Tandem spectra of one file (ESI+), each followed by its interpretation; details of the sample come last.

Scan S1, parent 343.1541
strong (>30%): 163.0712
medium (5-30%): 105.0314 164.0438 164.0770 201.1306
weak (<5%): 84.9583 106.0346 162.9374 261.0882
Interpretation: Best ion formula, uncertain: C20H23O5+. This scan alone may not settle the call. Much of the strong signal is not assigned to this ion. Eluted at 1.1 min.

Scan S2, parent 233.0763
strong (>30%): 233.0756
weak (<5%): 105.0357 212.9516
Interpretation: Ion formula C11H14NaO4+; adduct and structure open. This ion alone may not settle the call. Eluted at 1.1 min.

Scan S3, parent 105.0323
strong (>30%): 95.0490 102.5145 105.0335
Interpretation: Ion formula C7H5O+; adduct and structure open. Possibly formed in the source. Eluted at 1.4 min.

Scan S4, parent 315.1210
strong (>30%): 149.0593 [C9H9O2+ (piece *CCOC(=O)c1ccccc1)]
medium (5-30%): 105.0335 [C7H5O+ benzoyl] 149.0211 150.0615
weak (<5%): 106.0309 151.0567
Interpretation: Likely Diethylene glycol dibenzoate, O=C(OCCOCCOC(=O)c1ccccc1)c1ccccc1 (C18H18O5, [M+H]+). This scan alone may not settle the call. Eluted at 1.4 min.
Possible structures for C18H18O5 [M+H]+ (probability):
- Diethylene glycol dibenzoate, O=C(OCCOCCOC(=O)c1ccccc1)c1ccccc1, p=87%
- something else, p=13%

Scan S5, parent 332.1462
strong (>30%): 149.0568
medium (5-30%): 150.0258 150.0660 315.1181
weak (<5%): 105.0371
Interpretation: Best ion formula, uncertain: C18H22NO5+. This scan alone may not settle the call. Much of the strong signal is not assigned to this ion. Eluted at 1.4 min.

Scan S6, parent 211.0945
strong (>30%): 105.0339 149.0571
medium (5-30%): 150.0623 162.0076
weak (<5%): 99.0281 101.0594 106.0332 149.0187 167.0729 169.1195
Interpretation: Ion formula C11H15O4+; adduct and structure open. This scan alone may not settle the call. Much of the strong signal is not assigned to this ion. Eluted at 1.4 min.

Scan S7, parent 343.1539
strong (>30%): 163.0768 [C10H11O2+]
medium (5-30%): 105.0317 [C7H5O+] 164.0804 165.0790
weak (<5%): 331.2247 341.1191
Interpretation: Tentatively Di(propylene glycol) dibenzoate, CC(COCC(C)OC(=O)c1ccccc1)OC(=O)c1ccccc1 (C20H22O5, [M+H]+). Eluted at 1.8 min.
Possible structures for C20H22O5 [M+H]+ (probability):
- Di(propylene glycol) dibenzoate, CC(COCC(C)OC(=O)c1ccccc1)OC(=O)c1ccccc1, p=61%
- 2-(2-benzoyloxypropoxy)propyl benzoate, CC(COC(=O)c1ccccc1)OCC(C)OC(=O)c1ccccc1, p=11%
- 3-(3-benzoyloxypropoxy)propyl benzoate, O=C(OCCCOCCCOC(=O)c1ccccc1)c1ccccc1, p=10%
- 2-(1-benzoyloxypropan-2-yloxy)propyl benzoate, CC(COC(=O)c1ccccc1)OC(C)COC(=O)c1ccccc1, p=9%
- something else, p=9%

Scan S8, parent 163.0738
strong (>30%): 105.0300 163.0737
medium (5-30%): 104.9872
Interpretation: Ion formula C10H11O2+; adduct and structure open. This scan alone may not settle the call. Eluted at 1.9 min.

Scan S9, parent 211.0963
strong (>30%): 149.0614 [C9H9O2+ (piece *CCOC(=O)c1ccccc1)]
medium (5-30%): 105.0332 [C7H5O+ benzoyl] 150.0651 153.0249 211.0940 [C11H15O4+ precursor]
weak (<5%): 105.0088 106.0234 106.0404 151.0202 162.9179 187.0098 197.0220
Interpretation: Likely 2-(2-Hydroxyethoxy)ethyl benzoate, O=C(OCCOCCO)c1ccccc1 (C11H14O4, [M+H]+). Likely class: Benzene and substituted derivatives. This scan alone may not settle the call. Eluted at 2.0 min.
Possible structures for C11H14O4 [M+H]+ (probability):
- 2-(2-Hydroxyethoxy)ethyl benzoate, O=C(OCCOCCO)c1ccccc1, p=76%
- something else, p=24%

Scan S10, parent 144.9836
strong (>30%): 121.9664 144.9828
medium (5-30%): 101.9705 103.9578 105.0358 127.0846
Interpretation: Best ion formula, uncertain: C5H2N2NaS+. This scan alone may not settle the call. Eluted at 2.1 min.

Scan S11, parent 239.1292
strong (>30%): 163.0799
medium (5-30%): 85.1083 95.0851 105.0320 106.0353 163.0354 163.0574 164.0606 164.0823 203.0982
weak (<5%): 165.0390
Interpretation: Ion formula C13H19O4+; adduct and structure open. This scan alone may not settle the call. Much of the strong signal is not assigned to this ion. Eluted at 2.2 min.

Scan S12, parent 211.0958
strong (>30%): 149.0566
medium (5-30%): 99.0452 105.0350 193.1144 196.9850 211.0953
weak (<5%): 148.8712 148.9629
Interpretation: Ion formula C11H15O4+; adduct and structure open. This scan alone may not settle the call. Much of the strong signal is not assigned to this ion. Eluted at 2.5 min.

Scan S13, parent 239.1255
strong (>30%): 105.0337 [C7H5O+] 163.0763 [C10H11O2+ (C3H8O2 lost)]
medium (5-30%): 163.0321 175.1074 224.0835
Interpretation: Likely formula C13H18O4 ([M+H]+, ion C13H19O4+). Likely class: Benzene and substituted derivatives. This scan alone may not settle the call. Eluted at 2.6 min.
Possible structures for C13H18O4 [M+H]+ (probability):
- 1-(2-hydroxypropoxy)propan-2-yl benzoate, CC(O)COCC(C)OC(=O)c1ccccc1, p=29%
- 3-(3-hydroxypropoxy)propyl benzoate, O=C(OCCCOCCCO)c1ccccc1, p=10%
- 2-(2-hydroxypropoxy)propyl benzoate, CC(O)COC(C)COC(=O)c1ccccc1, p=5%
- 1-(1-hydroxypropan-2-yloxy)propan-2-yl benzoate, CC(CO)OCC(C)OC(=O)c1ccccc1, p=5%
- 2-(1-hydroxypropan-2-yloxy)propyl benzoate, CC(CO)OC(C)COC(=O)c1ccccc1, p=3%
- something else, p=48%

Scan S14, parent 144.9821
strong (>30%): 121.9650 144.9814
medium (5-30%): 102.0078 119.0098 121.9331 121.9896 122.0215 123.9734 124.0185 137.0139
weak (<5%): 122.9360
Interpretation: Best ion formula, uncertain: C5H2N2NaS+. This scan alone may not settle the call. Eluted at 2.9 min.

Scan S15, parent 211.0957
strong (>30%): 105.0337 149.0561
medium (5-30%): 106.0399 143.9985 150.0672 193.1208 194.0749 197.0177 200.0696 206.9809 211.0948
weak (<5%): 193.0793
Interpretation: Ion formula C11H15O4+; adduct and structure open. This scan alone may not settle the call. Much of the strong signal is not assigned to this ion. Eluted at 3.0 min.

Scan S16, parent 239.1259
strong (>30%): 163.0749 [C10H11O2+ (C3H8O2 lost)]
medium (5-30%): 85.0987 95.0494 [C6H7O+] 105.0293 135.1212 164.0780 221.0539 232.7414
weak (<5%): 101.0498
Interpretation: Likely formula C13H18O4 ([M+H]+, ion C13H19O4+). This scan alone may not settle the call. Eluted at 3.1 min.

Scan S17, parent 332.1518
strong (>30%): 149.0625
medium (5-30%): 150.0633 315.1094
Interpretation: Best ion formula, uncertain: C18H22NO5+. This scan alone may not settle the call. Much of the strong signal is not assigned to this ion. Eluted at 3.2 min.

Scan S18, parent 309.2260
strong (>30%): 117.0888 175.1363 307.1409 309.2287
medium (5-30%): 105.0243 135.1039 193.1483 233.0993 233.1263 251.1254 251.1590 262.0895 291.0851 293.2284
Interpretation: Best ion formula, uncertain: C15H33O6+. This scan alone may not settle the call. Much of the strong signal is not assigned to this ion. Eluted at 3.3 min.

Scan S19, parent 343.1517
strong (>30%): 163.0756 [C10H11O2+]
medium (5-30%): 105.0331 [C7H5O+] 164.0805 271.1541
weak (<5%): 164.0586 165.0756 [C6H13O5+] 273.1652
Interpretation: Tentatively Di(propylene glycol) dibenzoate, CC(COCC(C)OC(=O)c1ccccc1)OC(=O)c1ccccc1 (C20H22O5, [M+H]+). Likely class: Benzene and substituted derivatives. Eluted at 3.3 min.
Possible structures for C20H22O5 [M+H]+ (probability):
- Di(propylene glycol) dibenzoate, CC(COCC(C)OC(=O)c1ccccc1)OC(=O)c1ccccc1, p=60%
- 2-(2-benzoyloxypropoxy)propyl benzoate, CC(COC(=O)c1ccccc1)OCC(C)OC(=O)c1ccccc1, p=11%
- 3-(3-benzoyloxypropoxy)propyl benzoate, O=C(OCCCOCCCOC(=O)c1ccccc1)c1ccccc1, p=10%
- 2-(1-benzoyloxypropan-2-yloxy)propyl benzoate, CC(COC(=O)c1ccccc1)OC(C)COC(=O)c1ccccc1, p=9%
- something else, p=10%

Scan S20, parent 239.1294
strong (>30%): 163.0772 [C10H11O2+ (C3H8O2 lost)]
medium (5-30%): 95.0918 105.0288 160.1214 164.0271 164.0816 165.0779 177.1191 180.8975 222.1596 235.0882
weak (<5%): 167.0394 195.9637 233.0285
Interpretation: Likely formula C13H18O4 ([M+H]+, ion C13H19O4+). This scan alone may not settle the call. Eluted at 3.4 min.
Possible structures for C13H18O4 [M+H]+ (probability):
- 1-(2-hydroxypropoxy)propan-2-yl benzoate, CC(O)COCC(C)OC(=O)c1ccccc1, p=26%
- 3-(3-hydroxypropoxy)propyl benzoate, O=C(OCCCOCCCO)c1ccccc1, p=9%
- 2-(2-hydroxypropoxy)propyl benzoate, CC(O)COC(C)COC(=O)c1ccccc1, p=4%
- 1-(1-hydroxypropan-2-yloxy)propan-2-yl benzoate, CC(CO)OCC(C)OC(=O)c1ccccc1, p=4%
- something else, p=57%

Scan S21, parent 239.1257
strong (>30%): 163.0752 [C10H11O2+ (C3H8O2 lost)]
medium (5-30%): 95.0880 105.0342 [C7H5O+] 117.0745 164.0705 178.1252 193.1026 195.1176 209.0309 221.1024 223.1291
weak (<5%): 163.1629
Interpretation: Likely formula C13H18O4 ([M+H]+, ion C13H19O4+). Likely class: Benzene and substituted derivatives. This scan alone may not settle the call. Eluted at 3.5 min.
Possible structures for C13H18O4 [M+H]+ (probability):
- 1-(2-hydroxypropoxy)propan-2-yl benzoate, CC(O)COCC(C)OC(=O)c1ccccc1, p=29%
- 3-(3-hydroxypropoxy)propyl benzoate, O=C(OCCCOCCCO)c1ccccc1, p=10%
- 2-(2-hydroxypropoxy)propyl benzoate, CC(O)COC(C)COC(=O)c1ccccc1, p=5%
- 1-(1-hydroxypropan-2-yloxy)propan-2-yl benzoate, CC(CO)OCC(C)OC(=O)c1ccccc1, p=5%
- 2-(1-hydroxypropan-2-yloxy)propyl benzoate, CC(CO)OC(C)COC(=O)c1ccccc1, p=3%
- something else, p=48%

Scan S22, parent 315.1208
strong (>30%): 149.0591 [C9H9O2+ (piece *CCOC(=O)c1ccccc1)]
medium (5-30%): 105.0311 150.0630
Interpretation: Likely Diethylene glycol dibenzoate, O=C(OCCOCCOC(=O)c1ccccc1)c1ccccc1 (C18H18O5, [M+H]+). Likely class: Benzene and substituted derivatives. This scan alone may not settle the call. Eluted at 3.5 min.
Possible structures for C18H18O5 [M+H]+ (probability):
- Diethylene glycol dibenzoate, O=C(OCCOCCOC(=O)c1ccccc1)c1ccccc1, p=84%
- something else, p=16%

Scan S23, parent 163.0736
strong (>30%): 105.0318 [C7H5O+ (C3H6O lost)] 163.0765 [C10H11O2+ precursor]
weak (<5%): 159.4114
Interpretation: Ion formula C10H11O2+; adduct and structure open. This scan alone may not settle the call. Eluted at 3.5 min.
Possible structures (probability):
- Benzoylacetone, CC(=O)CC(=O)c1ccccc1 as [M+H]+, p=23%
- Allyl benzoate, C=CCOC(=O)c1ccccc1 as [M+H]+, p=20%
- 3-hydroxypropyl benzoate, O=C(OCCCO)c1ccccc1 as [M+H-H2O]+, p=4%
- cyclopropyl benzoate, O=C(OC1CC1)c1ccccc1 as [M+H]+, p=3%
- something else, p=50%

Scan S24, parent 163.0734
strong (>30%): 105.0334 [C7H5O+ (C3H6O lost)] 163.0767 [C10H11O2+ precursor]
weak (<5%): 105.2760
Interpretation: Ion formula C10H11O2+; adduct and structure open. This scan alone may not settle the call. Eluted at 3.6 min.
Possible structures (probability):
- Benzoylacetone, CC(=O)CC(=O)c1ccccc1 as [M+H]+, p=23%
- Allyl benzoate, C=CCOC(=O)c1ccccc1 as [M+H]+, p=20%
- 3-hydroxypropyl benzoate, O=C(OCCCO)c1ccccc1 as [M+H-H2O]+, p=4%
- cyclopropyl benzoate, O=C(OC1CC1)c1ccccc1 as [M+H]+, p=3%
- something else, p=50%

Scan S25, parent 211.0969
strong (>30%): 105.0349 [C7H5O+ benzoyl] 149.0590 [C9H9O2+ (piece *CCOC(=O)c1ccccc1)]
medium (5-30%): 105.0042 149.0260 150.0567 193.1272 211.0995
Interpretation: Likely 2-(2-Hydroxyethoxy)ethyl benzoate, O=C(OCCOCCO)c1ccccc1 (C11H14O4, [M+H]+). Eluted at 3.6 min.
Possible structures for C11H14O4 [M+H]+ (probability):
- 2-(2-Hydroxyethoxy)ethyl benzoate, O=C(OCCOCCO)c1ccccc1, p=80%
- something else, p=20%

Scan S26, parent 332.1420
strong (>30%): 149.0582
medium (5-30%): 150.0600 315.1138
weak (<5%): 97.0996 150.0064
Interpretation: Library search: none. Candidate ion formulas, none certain: C18H23NO3P+ (81% of fragment height). Eluted at 3.7 min.

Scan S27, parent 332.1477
strong (>30%): 149.0578 [C9H9O2+]
medium (5-30%): 105.0323 [C7H5O+] 149.0134 150.0655 315.1155
weak (<5%): 151.0693
Interpretation: Ion formula C18H22NO5+; adduct and structure open. This scan alone may not settle the call. Eluted at 3.8 min.
Possible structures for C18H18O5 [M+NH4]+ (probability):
- Diethylene glycol dibenzoate, O=C(OCCOCCOC(=O)c1ccccc1)c1ccccc1, p=30%
- something else, p=70%

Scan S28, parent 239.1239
strong (>30%): 163.0753 [C10H11O2+ (C3H8O2 lost)]
medium (5-30%): 105.0267 109.0985 117.0857 135.0931 141.0923 [C8H13O2+ (C5H6O2 lost)] 165.0844 170.9609
Interpretation: Likely formula C13H18O4 ([M+H]+, ion C13H19O4+). Likely class: Benzene and substituted derivatives. This scan alone may not settle the call. Eluted at 4.0 min.
Possible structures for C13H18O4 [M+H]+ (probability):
- 1-(2-hydroxypropoxy)propan-2-yl benzoate, CC(O)COCC(C)OC(=O)c1ccccc1, p=29%
- 3-(3-hydroxypropoxy)propyl benzoate, O=C(OCCCOCCCO)c1ccccc1, p=10%
- 2-(2-hydroxypropoxy)propyl benzoate, CC(O)COC(C)COC(=O)c1ccccc1, p=5%
- 1-(1-hydroxypropan-2-yloxy)propan-2-yl benzoate, CC(CO)OCC(C)OC(=O)c1ccccc1, p=5%
- 2-(1-hydroxypropan-2-yloxy)propyl benzoate, CC(CO)OC(C)COC(=O)c1ccccc1, p=3%
- something else, p=48%

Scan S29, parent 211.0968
strong (>30%): 149.0606 [C9H9O2+ (C2H6O2 lost)]
medium (5-30%): 105.0327 [C7H5O+] 106.0181 147.0830 148.9938 149.0298 150.0705 166.0545 194.1227 204.9929 211.0941 [C11H15O4+ precursor]
Interpretation: Tentatively 2-(2-Hydroxyethoxy)ethyl benzoate, O=C(OCCOCCO)c1ccccc1 (C11H14O4, [M+H]+). This scan alone may not settle the call. Eluted at 4.1 min.
Possible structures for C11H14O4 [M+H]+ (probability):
- 2-(2-Hydroxyethoxy)ethyl benzoate, O=C(OCCOCCO)c1ccccc1, p=52%
- 2-(1-hydroxyethoxy)ethyl benzoate, CC(O)OCCOC(=O)c1ccccc1, p=3%
- something else, p=45%

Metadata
Instrument: maXis
Method: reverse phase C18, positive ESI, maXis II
Run type: blank
Data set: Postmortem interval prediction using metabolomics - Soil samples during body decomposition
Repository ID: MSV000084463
